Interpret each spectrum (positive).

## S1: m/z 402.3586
main peaks: 402.3591 [C23H48NO4+ precursor], 283.2638 [C18H35O2+ loss of C5H13NO2]
other peaks: 400.2721, 309.2169, 297.2978, 285.2758, 284.2676, 281.1107, 269.2448, 247.2494, 219.0768, 140.0488, 133.1013 [C10H13+]
Call: The ion is C23H48NO4+. A better scan would help confirm this. Elutes at 6.0 min.

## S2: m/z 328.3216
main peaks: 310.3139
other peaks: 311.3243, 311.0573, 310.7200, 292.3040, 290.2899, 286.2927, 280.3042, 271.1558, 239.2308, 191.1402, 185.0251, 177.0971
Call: Tentative composition C20H42NO2+. Elutes at 6.0 min.

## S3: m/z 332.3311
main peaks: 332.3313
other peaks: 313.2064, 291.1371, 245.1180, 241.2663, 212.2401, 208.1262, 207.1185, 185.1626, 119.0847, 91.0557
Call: The ion is C23H42N+. A better scan would help confirm this. Elutes at 6.1 min.

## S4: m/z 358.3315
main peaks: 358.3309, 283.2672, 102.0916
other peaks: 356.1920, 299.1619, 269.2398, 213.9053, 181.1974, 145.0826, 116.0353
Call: Tentative composition C21H44NO3+. Elutes at 6.1 min.

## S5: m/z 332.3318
main peaks: 332.3310 [C23H42N+ precursor]
other peaks: 330.3389, 313.1892, 295.0895, 212.2376 [C14H30N+ loss of C9H12], 207.1231, 189.0615, 121.0307, 119.8782, 119.1148, 119.0859 [C9H11+], 91.0512
Call: Tentative composition C23H42N+. A better scan would help confirm this. Elutes at 6.1 min.
Ranked candidates for C23H42N [M]+: dodecyl-[(4-ethylphenyl)methyl]-dimethylazanium, CCCCCCCCCCCC[N+](C)(C)Cc1ccc(CC)cc1 (0.19); dodecyl-[(3-ethylphenyl)methyl]-dimethylazanium, CCCCCCCCCCCC[N+](C)(C)Cc1cccc(CC)c1 (0.03); not listed (0.78)

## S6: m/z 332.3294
main peaks: 332.3325 [C23H42N+ precursor], 119.0861 [C9H11+]
other peaks: 330.3407, 330.2192, 285.1828, 232.9583, 213.2322, 212.2380 [C14H30N+ loss of C9H12], 199.0722, 198.1006, 120.0909, 91.0510
Call: [M]+ of C23H42N; probably Benzyl-dimethyl-tetradecylammonium, CCCCCCCCCCCCCC[N+](C)(C)Cc1ccccc1 or a near isomer. Likely class: Benzene and substituted derivatives. A better scan would help confirm this. Elutes at 6.1 min.
Ranked candidates for C23H42N [M]+: Benzyl-dimethyl-tetradecylammonium, CCCCCCCCCCCCCC[N+](C)(C)Cc1ccccc1 (0.83); not listed (0.17)

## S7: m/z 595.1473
main peaks: 578.1503, 577.1308 [C30H25O12+ loss of H2O]
other peaks: 593.4081, 565.3282, 561.3701, 557.3420, 495.1410, 441.1256, 406.2220, 385.0875, 385.0570 [C19H13O9+], 382.2545, 314.0773 [C17H14O6+•], 311.0519, 295.2265, 285.1721, 227.1255, 137.1261
Call: Tentative composition C30H27O13+. A better scan would help confirm this. Elutes at 6.1 min.

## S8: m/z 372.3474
main peaks: 372.3484 [C22H46NO3+ precursor], 283.2644 [C18H35O2+ loss of C4H11NO]
other peaks: 284.2678
Call: The ion is C22H46NO3+. A better scan would help confirm this. Elutes at 6.1 min.

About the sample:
Source: Homo sapiens
MS platform: maXis
Preparation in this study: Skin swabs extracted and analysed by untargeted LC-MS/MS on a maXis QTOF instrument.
Material: skin swab
Clinical group: healthy
Dataset: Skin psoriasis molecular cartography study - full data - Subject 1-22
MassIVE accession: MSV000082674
